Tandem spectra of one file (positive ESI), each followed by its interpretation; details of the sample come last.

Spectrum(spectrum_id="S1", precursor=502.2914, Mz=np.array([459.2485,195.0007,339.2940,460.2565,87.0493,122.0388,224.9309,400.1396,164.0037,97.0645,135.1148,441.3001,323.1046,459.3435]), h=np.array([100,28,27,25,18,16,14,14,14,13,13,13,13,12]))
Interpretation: Probably LPE 18:1, C23H46NO7P, as [M+Na]+. tR 6.9 min.

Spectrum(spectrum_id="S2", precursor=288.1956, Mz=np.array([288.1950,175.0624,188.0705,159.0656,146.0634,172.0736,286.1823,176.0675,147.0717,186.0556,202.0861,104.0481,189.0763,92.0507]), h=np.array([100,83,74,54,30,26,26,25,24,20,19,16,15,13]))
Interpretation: Ion formula C18H26NO2+; adduct and structure open. tR 6.8 min.

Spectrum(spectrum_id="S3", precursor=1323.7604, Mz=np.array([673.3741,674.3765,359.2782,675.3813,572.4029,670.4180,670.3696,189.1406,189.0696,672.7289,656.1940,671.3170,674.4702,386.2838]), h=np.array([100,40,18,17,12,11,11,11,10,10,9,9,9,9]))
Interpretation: Tentative composition C64H116NaO26+. This ion alone may not settle the call. Much of the strong signal is not assigned to this ion. tR 6.9 min.

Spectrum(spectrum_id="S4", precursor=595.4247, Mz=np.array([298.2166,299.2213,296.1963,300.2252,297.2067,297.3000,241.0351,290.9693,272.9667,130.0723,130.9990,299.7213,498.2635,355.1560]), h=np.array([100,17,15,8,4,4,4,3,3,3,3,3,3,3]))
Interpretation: Tentative composition C40H55N2O2+. Class: Quinolines and derivatives. (p = 0.81). tR 6.6 min.

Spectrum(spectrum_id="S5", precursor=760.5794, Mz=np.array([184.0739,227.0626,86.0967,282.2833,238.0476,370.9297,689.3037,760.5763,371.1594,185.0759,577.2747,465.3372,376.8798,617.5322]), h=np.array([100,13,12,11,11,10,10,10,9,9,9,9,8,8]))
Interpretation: A weak lead: PC 34:1, C42H82NO8P, [M+H]+. (p = 0.57). tR 6.7 min.

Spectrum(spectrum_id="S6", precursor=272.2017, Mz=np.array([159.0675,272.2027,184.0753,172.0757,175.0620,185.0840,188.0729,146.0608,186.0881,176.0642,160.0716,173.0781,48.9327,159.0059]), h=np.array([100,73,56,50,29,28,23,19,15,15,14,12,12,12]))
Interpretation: No confident formula. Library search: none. tR 6.7 min.

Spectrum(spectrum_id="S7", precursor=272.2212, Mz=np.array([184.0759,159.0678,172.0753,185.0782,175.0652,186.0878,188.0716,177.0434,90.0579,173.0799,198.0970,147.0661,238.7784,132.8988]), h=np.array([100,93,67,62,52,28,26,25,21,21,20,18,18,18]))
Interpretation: No confident formula. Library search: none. tR 6.7 min.

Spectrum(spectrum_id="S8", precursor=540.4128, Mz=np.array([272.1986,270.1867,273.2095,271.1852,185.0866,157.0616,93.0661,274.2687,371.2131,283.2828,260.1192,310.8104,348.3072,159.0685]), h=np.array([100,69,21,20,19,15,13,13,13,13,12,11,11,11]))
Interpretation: Tentative composition C26H59N3O6P+. This ion alone may not settle the call. tR 6.4 min.

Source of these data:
Source given for the study: Homo sapiens
Instrument: maXis
Study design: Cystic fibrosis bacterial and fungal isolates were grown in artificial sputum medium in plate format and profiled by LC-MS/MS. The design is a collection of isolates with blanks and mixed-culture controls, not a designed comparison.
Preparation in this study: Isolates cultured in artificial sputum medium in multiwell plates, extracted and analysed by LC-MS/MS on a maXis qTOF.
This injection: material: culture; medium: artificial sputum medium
Title: CF Strains ASM Media
